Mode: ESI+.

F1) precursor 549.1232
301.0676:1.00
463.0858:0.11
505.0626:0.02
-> Tentative composition C25H25O14+. A better scan would help confirm this. It comes off at 51.6 min. CE 35.

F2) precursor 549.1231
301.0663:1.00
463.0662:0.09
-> Tentative composition C25H25O14+. It comes off at 51.7 min. CE 35.

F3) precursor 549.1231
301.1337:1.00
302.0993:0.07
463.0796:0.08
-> Tentative composition C25H25O14+. A better scan would help confirm this. Much of the strong signal is not assigned to this ion. It comes off at 51.7 min. CE 35.

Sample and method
Listed for the study as a whole: Petroselinum crispum, blank sample
MS platform: LTQ-FT (Thermo Fisher Scientific)
Run details: treatment: greenhouse grown, 15N labeled; cultivar: Paramount; tissue: shoot
Title: LC-MS analysis of parsley
